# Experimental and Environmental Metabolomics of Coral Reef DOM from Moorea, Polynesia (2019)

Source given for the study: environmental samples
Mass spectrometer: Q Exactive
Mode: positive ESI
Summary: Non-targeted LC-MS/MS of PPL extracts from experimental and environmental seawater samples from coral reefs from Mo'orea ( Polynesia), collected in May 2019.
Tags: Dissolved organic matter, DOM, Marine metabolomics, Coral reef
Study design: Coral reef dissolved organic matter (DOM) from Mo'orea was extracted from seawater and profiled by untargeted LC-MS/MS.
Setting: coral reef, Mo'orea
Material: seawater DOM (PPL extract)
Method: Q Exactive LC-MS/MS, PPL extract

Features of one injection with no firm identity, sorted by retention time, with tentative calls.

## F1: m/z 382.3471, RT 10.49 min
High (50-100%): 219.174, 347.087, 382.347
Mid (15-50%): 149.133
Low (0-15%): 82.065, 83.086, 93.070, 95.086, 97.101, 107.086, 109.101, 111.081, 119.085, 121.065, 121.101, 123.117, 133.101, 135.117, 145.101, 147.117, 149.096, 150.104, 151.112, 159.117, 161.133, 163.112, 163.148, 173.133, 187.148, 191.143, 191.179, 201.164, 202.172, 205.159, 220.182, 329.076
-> Small ions: 173.133 C13H17+, 163.148 C12H19+, 163.112 C11H15O+, 161.133 C12H17+, 159.117 C12H15+, 149.133 C11H17+, 147.117 C11H15+, 145.101 C11H13+, 135.117 C10H15+, 107.086 C8H11+, 97.101 C7H13+, 93.070 C7H9+. No confident formula. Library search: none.

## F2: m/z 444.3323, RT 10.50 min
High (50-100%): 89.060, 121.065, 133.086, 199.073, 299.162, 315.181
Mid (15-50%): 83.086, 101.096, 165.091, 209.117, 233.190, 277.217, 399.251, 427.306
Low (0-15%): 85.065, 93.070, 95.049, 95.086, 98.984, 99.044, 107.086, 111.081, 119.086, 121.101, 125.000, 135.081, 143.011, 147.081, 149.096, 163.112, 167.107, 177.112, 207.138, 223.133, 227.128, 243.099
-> Composition C24H46NO6+; not identified further. Class: Benzene and substituted derivatives.
Peak formulas, by exact mass: 83.086 C6H11+; 85.065 C5H9O+; 93.070 C7H9+; 95.049 C6H7O+; 95.086 C7H11+; 101.096 C6H13O+; 107.086 C8H11+; 121.065 C8H9O+; 147.081 C10H11O+; 165.091 C10H13O2+; 209.117 C12H17O3+; 223.133 C13H19O3+; 227.128 C12H19O4+; 233.190 C16H25O+; 315.181 C16H27O6+; 427.306 C24H43O6+ (loss of NH3)

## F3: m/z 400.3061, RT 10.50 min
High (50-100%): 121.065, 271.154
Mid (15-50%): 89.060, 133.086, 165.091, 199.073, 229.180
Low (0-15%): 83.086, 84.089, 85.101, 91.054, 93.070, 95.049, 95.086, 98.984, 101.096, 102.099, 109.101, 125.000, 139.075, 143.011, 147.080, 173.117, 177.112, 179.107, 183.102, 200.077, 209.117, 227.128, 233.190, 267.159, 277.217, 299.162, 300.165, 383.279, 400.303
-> Tentatively Triton X-45(n=4), CC(C)(C)CC(C)(C)c1ccc(OCCOCCOCCOCCO)cc1 or a related isomer (C22H38O5, [M+NH4]+).
Peak formulas, by exact mass: 83.086 C6H11+; 93.070 C7H9+; 101.096 C6H13O+; 121.065 C8H9O+; 147.080 C10H11O+; 165.091 C10H13O2+; 183.102 C10H15O3+; 209.117 C12H17O3+; 229.180 C13H25O3+; 271.154 C14H23O5+; 383.279 C22H39O5+ (loss of NH3); 400.303 C22H42NO5+ precursor
Possible structures for C22H38O5 [M+NH4]+ (probability): Triton X-45(n=4), CC(C)(C)CC(C)(C)c1ccc(OCCOCCOCCOCCO)cc1 0.35; something else 0.65

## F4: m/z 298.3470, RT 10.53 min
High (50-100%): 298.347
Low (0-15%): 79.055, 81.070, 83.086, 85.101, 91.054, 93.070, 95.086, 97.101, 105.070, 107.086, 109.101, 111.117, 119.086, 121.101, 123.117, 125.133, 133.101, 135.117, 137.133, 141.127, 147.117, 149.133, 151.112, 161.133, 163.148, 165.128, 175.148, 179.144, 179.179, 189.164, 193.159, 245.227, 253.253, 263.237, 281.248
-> Tentative composition C20H44N+.

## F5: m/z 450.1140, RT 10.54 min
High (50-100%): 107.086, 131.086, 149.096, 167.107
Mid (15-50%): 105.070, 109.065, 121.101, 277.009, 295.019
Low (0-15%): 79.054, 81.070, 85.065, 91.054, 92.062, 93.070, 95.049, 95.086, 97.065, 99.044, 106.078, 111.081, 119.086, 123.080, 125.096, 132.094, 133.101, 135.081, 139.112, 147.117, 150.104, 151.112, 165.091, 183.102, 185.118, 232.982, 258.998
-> Small ions: 167.107 C10H15O2+, 131.086 C10H11+, 109.065 C7H9O+, 107.086 C8H11+, 105.070 C8H9+, 93.070 C7H9+, 91.054 C7H7+, 85.065 C5H9O+, 79.054 C6H7+. Tentative formulas, best first: C19H20N3O10+ (score 0.32, explains 97%); C15H26NNaO11P+ (score 0.18, explains 100%). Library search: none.

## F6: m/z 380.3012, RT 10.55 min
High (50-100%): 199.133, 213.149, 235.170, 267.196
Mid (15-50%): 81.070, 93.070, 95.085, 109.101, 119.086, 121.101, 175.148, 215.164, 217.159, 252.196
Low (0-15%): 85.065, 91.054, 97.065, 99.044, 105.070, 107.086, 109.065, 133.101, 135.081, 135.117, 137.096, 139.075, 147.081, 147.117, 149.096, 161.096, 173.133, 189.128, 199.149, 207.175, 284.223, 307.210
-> Likely formula C19H38O6 ([M+NH4]+, ion C19H42NO6+). This scan alone may not settle the call.
Peak formulas, by exact mass: 81.070 C6H9+; 85.065 C5H9O+; 91.054 C7H7+; 93.070 C7H9+; 95.085 C7H11+; 97.065 C6H9O+; 99.044 C5H7O2+; 105.070 C8H9+; 107.086 C8H11+; 109.065 C7H9O+; 109.101 C8H13+; 119.086 C9H11+; 133.101 C10H13+; 135.117 C10H15+; 137.096 C9H13O+; 139.075 C8H11O2+; 147.081 C10H11O+; 147.117 C11H15+; 161.096 C11H13O+; 173.133 C13H17+; 175.148 C13H19+; 189.128 C13H17O+; 199.133 C11H19O3+; 199.149 C15H19+; 207.175 C14H23O+; 267.196 C16H27O3+; 284.223 C16H30NO3+ (loss of C3H12O3)

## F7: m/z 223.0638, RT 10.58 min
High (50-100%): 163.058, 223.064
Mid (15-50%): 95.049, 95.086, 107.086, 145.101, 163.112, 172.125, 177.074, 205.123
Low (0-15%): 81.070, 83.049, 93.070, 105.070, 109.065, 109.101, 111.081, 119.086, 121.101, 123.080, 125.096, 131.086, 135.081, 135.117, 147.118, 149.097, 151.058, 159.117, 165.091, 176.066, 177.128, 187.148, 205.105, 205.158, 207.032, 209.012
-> Small ions: 131.086 C10H11+, 125.096 C8H13O+, 119.086 C9H11+, 111.081 C7H11O+, 109.065 C7H9O+, 107.086 C8H11+, 105.070 C8H9+, 95.086 C7H11+, 95.049 C6H7O+, 93.070 C7H9+, 83.049 C5H7O+, 81.070 C6H9+. No confident formula. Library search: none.

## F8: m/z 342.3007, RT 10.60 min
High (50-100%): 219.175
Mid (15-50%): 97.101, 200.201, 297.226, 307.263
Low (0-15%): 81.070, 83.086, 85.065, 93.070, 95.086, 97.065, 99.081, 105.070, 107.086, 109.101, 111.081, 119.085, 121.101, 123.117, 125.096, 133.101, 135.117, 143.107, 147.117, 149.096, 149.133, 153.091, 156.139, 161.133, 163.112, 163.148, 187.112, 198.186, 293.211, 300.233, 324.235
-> Tentative composition C20H40NO3+.
